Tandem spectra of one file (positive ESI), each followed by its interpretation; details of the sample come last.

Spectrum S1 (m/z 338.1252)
25-100%: 130.0656 [C9H8N+] | 0-25%: 85.1028	89.0565	122.1068	126.0572	127.0370	131.0685	134.9985	176.0637	188.0678	208.9823	224.0694	226.9835	274.8875	293.9872	296.1295	320.1115	331.2172
Assignment: Likely formula C16H19NO7 ([M+H]+, ion C16H20NO7+). A better scan would help confirm this. tR 1.1 min.
Ranked candidates for C16H19NO7 [M+H]+: 1-DL-(Indole-3-acetyl)-myo-inositol, O=C(Cc1c[nH]c2ccccc12)OC1C(O)C(O)C(O)C(O)C1O: 21% | Iaa-glucose, O=C(Cc1c[nH]c2ccccc12)OC1OC(CO)C(O)C(O)C1O: 12% | something else: 67%

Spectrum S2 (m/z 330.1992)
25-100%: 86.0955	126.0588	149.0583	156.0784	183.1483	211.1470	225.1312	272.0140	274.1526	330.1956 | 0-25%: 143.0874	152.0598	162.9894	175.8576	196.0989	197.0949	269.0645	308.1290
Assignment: Fragments with one fitting formula: 86.0955 C5H12N+. No formula scored well. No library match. tR 1.9 min.

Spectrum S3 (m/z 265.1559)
25-100%: 177.0555 [C10H9O3+ feruloyl acylium]	265.1545 [C14H21N2O3+ (precursor)] | 0-25%: 89.1071	117.0334	145.0273	149.0627	176.9939	178.0531	248.1320
Assignment: [M+H]+ of C14H20N2O3, probably Feruloylputrescine, COc1cc(C=CC(=O)NCCCCN)ccc1O. Likely class: Cinnamic acids and derivatives. A better scan would help confirm this. tR 1.8 min.
Ranked candidates for C14H20N2O3 [M+H]+: Feruloylputrescine, COc1cc(C=CC(=O)NCCCCN)ccc1O: 71% | something else: 29%

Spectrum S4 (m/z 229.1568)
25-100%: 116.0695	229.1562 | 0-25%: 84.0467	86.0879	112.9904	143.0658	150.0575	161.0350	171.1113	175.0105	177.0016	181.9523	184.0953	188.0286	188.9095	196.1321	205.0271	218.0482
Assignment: Ion formula C11H21N2O3+; adduct and structure open. A better scan would help confirm this. tR 0.8 min.

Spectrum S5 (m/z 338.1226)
25-100%: 130.0654 [C9H8N+] | 0-25%: 113.0978	131.0694	145.0476	155.0722	157.0800	170.0070	176.0699 [C10H10NO2+]	190.0587	250.0687	260.1278 [C15H18NO3+ (loss of CH2O4)]	289.9597	296.0038	305.0540	307.8285	319.8984	325.1211	331.2179
Assignment: Best ion formula, uncertain: C16H20NO7+. tR 1.9 min.
Ranked candidates for C16H19NO7 [M+H]+: Iaa-glucose, O=C(Cc1c[nH]c2ccccc12)OC1OC(CO)C(O)C(O)C1O: 14% | 1-DL-(Indole-3-acetyl)-myo-inositol, O=C(Cc1c[nH]c2ccccc12)OC1C(O)C(O)C(O)C(O)C1O: 5% | N-glucopyranosyl indole-3-acetic acid, O=C(O)Cc1cn(C2OC(CO)C(O)C(O)C2O)c2ccccc12: 4% | something else: 77%

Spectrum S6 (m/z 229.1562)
25-100%: 86.0975 [C5H12N+]	116.0712 [C5H10NO2+]	229.1555 [C11H21N2O3+ (precursor)] | 0-25%: 122.0586	153.0054	163.0591	164.9003	168.9791	178.9768	186.8681	190.0206	192.0267	201.0136	204.9884	205.9910	214.9992	219.0060	220.9943
Assignment: Best ion formula, uncertain: C11H21N2O3+. Likely class: Carboxylic acids and derivatives. tR 0.8 min.
Ranked candidates for C11H20N2O3 [M+H]+: H-Ile-Pro-OH, CCC(C)C(N)C(=O)N1CCCC1C(=O)O: 7% | Leucylproline, CC(C)CC(N)C(=O)N1CCCC1C(=O)O: 4% | something else: 89%

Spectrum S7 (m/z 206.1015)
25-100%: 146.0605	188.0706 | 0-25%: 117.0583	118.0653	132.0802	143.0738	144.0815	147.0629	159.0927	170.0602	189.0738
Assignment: Fragments with one fitting formula: 144.0815 C10H10N+, 118.0653 C8H8N+. No formula scored well. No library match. tR 0.9 min.

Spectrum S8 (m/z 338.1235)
25-100%: 130.0650 [C9H8N+] | 0-25%: 128.0473	131.0694	141.0689	147.0747	206.0457	223.9532	230.0449	232.0540	248.9964	260.9976	275.9095	276.9230	291.9425	295.0362	310.3882	314.9727	320.0457
Assignment: Best ion formula, uncertain: C16H20NO7+. tR 1.6 min.

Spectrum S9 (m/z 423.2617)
25-100%: 183.1490 [C10H19N2O+]	211.1422 [C6H19N4O4+]	213.1226 [C10H17N2O3+]	310.1774 [C15H24N3O4+]	423.2582 [C21H35N4O5+ (precursor)] | 0-25%: 83.0853 [C6H11+]	126.0606	207.0485	212.1498	213.0966	214.1292	215.0011	244.8791	294.0642	311.1809	312.0513	337.0859	338.9663
Assignment: Best ion formula, uncertain: C21H35N4O5+. tR 1.9 min.

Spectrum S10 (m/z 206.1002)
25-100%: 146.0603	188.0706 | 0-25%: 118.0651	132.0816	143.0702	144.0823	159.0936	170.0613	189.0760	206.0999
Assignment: Fragments with one fitting formula: 144.0823 C10H10N+, 132.0816 C9H10N+, 118.0651 C8H8N+. No formula scored well. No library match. tR 0.9 min.

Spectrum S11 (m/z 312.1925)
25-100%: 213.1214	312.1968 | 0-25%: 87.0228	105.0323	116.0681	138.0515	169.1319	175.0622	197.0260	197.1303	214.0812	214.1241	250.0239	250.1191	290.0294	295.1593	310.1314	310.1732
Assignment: Best ion formula, uncertain: C15H26N3O4+. tR 0.5 min.

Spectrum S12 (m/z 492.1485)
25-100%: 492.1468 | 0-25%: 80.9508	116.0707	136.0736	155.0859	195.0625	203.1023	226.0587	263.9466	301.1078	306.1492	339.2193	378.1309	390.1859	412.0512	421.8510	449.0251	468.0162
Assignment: Best ion formula, uncertain: C21H27NNaO11+. Another ion of the same compound would help confirm this. tR 2.2 min.

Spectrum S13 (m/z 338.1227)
25-100%: 130.0656 [C9H8N+] | 0-25%: 131.0677	158.9989	176.0089	176.0706 [C10H10NO2+]	177.0582	217.0753	228.9127	238.0371 [C10H8NO6+]	251.1163	255.0851 [C12H15O6+ (loss of C4H5NO)]	259.0821 [C11H15O7+ (loss of C5H5N)]	266.9864	272.1069	273.0914	305.2551	317.8873	336.2183
Assignment: Best ion formula, uncertain: C16H20NO7+. tR 1.9 min.
Ranked candidates for C16H19NO7 [M+H]+: Iaa-glucose, O=C(Cc1c[nH]c2ccccc12)OC1OC(CO)C(O)C(O)C1O: 10% | 1-DL-(Indole-3-acetyl)-myo-inositol, O=C(Cc1c[nH]c2ccccc12)OC1C(O)C(O)C(O)C(O)C1O: 7% | O=C(Cc1cc2ccccc2[nH]1)OC1C(O)OC(CO)C(O)C1O: 3% | something else: 80%

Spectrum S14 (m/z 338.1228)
25-100%: 130.0650 [C9H8N+] | 0-25%: 81.0712 [C6H9+]	105.0341	176.0750	188.0894	226.1130	251.1324	266.1015	318.0985	336.1458
Assignment: Best ion formula, uncertain: C16H20NO7+. A better scan would help confirm this. tR 1.1 min.

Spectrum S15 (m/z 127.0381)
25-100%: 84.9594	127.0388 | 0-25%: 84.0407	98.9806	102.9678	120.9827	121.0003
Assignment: Likely inorganic or metal-containing ion. tR 0.7 min.

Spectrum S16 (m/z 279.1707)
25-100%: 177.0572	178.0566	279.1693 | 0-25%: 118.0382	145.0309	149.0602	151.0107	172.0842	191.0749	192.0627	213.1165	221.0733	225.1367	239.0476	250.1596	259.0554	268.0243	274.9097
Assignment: Best ion formula, uncertain: C15H23N2O3+. Some main peaks are unassigned, so the spectrum may be mixed. tR 2.1 min.

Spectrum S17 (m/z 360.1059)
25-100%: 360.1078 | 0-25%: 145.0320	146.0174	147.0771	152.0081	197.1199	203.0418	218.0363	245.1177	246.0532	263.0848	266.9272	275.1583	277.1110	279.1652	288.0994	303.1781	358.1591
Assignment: Ion formula C16H19NNaO7+; adduct and structure open. Another ion of the same compound would help confirm this. tR 1.1 min.

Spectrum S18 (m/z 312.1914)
25-100%: 197.1273	213.1238 [C10H17N2O3+ (loss of C5H9NO)]	310.1747	312.1932 [C15H26N3O4+ (precursor)] | 0-25%: 98.0947	116.0719 [C5H10NO2+]	117.0771	123.1599	130.0374	162.1139 [C7H16NO3+]	169.1339 [C9H17N2O+]	192.0379	199.1128 [C14H15O+]	214.1267	214.9956	237.0329	238.1309	310.1251
Assignment: Likely Val-pro-pro, CC(C)C(N)C(=O)N1CCCC1C(=O)N1CCCC1C(=O)O or a close isomer (C15H25N3O4, [M+H]+). tR 0.6 min.
Ranked candidates for C15H25N3O4 [M+H]+: Val-pro-pro, CC(C)C(N)C(=O)N1CCCC1C(=O)N1CCCC1C(=O)O: 71% | something else: 29%

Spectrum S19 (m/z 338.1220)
25-100%: 130.0656 [C9H8N+]	176.0702 [C10H10NO2+] | 0-25%: 85.0996	109.0258	149.0073 [C4H5O6+]	177.0729	186.0392 [C7H8NO5+]	193.0569	196.0801	201.0363	218.0639	222.1274	233.9026	234.0514	261.0375	287.1153	321.1164	331.2072
Assignment: Best ion formula, uncertain: C16H20NO7+. A better scan would help confirm this. tR 1.9 min.
Ranked candidates for C16H19NO7 [M+H]+: 1-DL-(Indole-3-acetyl)-myo-inositol, O=C(Cc1c[nH]c2ccccc12)OC1C(O)C(O)C(O)C(O)C1O: 10% | Iaa-glucose, O=C(Cc1c[nH]c2ccccc12)OC1OC(CO)C(O)C(O)C1O: 8% | N-glucopyranosyl indole-3-acetic acid, O=C(O)Cc1cn(C2OC(CO)C(O)C(O)C2O)c2ccccc12: 3% | O=C(Cc1c[nH]c2ccccc12)OC1C(O)OC(CO)C(O)C1O: 3% | something else: 76%

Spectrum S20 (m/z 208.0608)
25-100%: 162.0552 [C9H8NO2+ (loss of CH2O2)]	190.0495 [C10H8NO3+ (loss of H2O)] | 0-25%: 105.0361	117.0570	125.9879	136.0121	136.0830	144.0493	163.0277	163.0596	184.9667	186.9679	190.0044	191.0224	191.0504	198.0120	208.0573
Assignment: Likely formula C10H9NO4 ([M+H]+, ion C10H10NO4+). A better scan would help confirm this. tR 1.5 min.

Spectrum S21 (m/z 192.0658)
25-100%: 146.0596 [C9H8NO+ (loss of CH2O2)]	174.0542 [C10H8NO2+ (loss of H2O)] | 0-25%: 128.0503 [C9H6N+ (loss of CH2O2 + H2O)]	129.0518	132.0472	167.9802	168.9467	175.0615	192.0678 [C10H10NO3+ (precursor)]
Assignment: Tentatively (2-oxo-2,3-dihydro-1H-indol-3-yl)acetic acid, O=C(O)CC1C(O)=Nc2ccccc21 (C10H9NO3, [M+H]+). A better scan would help confirm this. tR 2.2 min.
Ranked candidates for C10H9NO3 [M+H]+: (2-oxo-2,3-dihydro-1H-indol-3-yl)acetic acid, O=C(O)CC1C(O)=Nc2ccccc21: 57% | 5-hydroxyindole-3-acetic acid, O=C(O)Cc1c[nH]c2ccc(O)cc12: 4% | something else: 39%

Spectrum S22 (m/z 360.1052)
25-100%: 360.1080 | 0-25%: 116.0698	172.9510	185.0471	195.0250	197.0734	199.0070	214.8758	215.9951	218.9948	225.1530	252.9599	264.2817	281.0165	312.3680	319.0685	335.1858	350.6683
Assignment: Best ion formula, uncertain: C16H19NNaO7+. Another ion of the same compound would help confirm this. tR 1.1 min.

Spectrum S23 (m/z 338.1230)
25-100%: 130.0655 [C9H8N+] | 0-25%: 82.0268	100.0575	105.0331	131.0686	138.0539	174.0575	176.0782	177.0754	201.0120	203.0230	219.8940	231.0204	238.9900	266.0832 [C16H12NO3+ (loss of H8O4)]	309.8760	320.1169	320.9412
Assignment: Best ion formula, uncertain: C16H20NO7+. tR 1.2 min.

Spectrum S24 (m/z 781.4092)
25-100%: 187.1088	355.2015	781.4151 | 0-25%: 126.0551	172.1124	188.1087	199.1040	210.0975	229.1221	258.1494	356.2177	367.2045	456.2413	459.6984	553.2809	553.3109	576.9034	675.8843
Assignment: Fragments with one fitting formula: 172.1124 C12H14N+. No formula scored well. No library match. tR 2.0 min.

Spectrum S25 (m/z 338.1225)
25-100%: 130.0655 [C9H8N+]	176.0706 [C10H10NO2+] | 0-25%: 85.0294 [C4H5O2+]	121.0380	131.0627	145.0293	146.0554	146.9973	177.0533	202.0205	207.0551	219.1519	241.0034	262.0867	267.0868 [C13H15O6+ (loss of C3H5NO)]	276.9633	283.0139	307.0634
Assignment: Best ion formula, uncertain: C16H20NO7+. tR 1.9 min.
Ranked candidates for C16H19NO7 [M+H]+: Iaa-glucose, O=C(Cc1c[nH]c2ccccc12)OC1OC(CO)C(O)C(O)C1O: 32% | 1-DL-(Indole-3-acetyl)-myo-inositol, O=C(Cc1c[nH]c2ccccc12)OC1C(O)C(O)C(O)C(O)C1O: 4% | N-glucopyranosyl indole-3-acetic acid, O=C(O)Cc1cn(C2OC(CO)C(O)C(O)C2O)c2ccccc12: 3% | something else: 61%

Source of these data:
Organism or sample type: Homo sapiens
MS platform: impact
Run details: method: C18 reverse phase, ESI positive, Maxis Impact HD; extract: ethanol-water (9:1); material: feces; clinical group: healthy; time: day 24
Project: Malawi Legume Study
Keywords: Stool, metabolomics
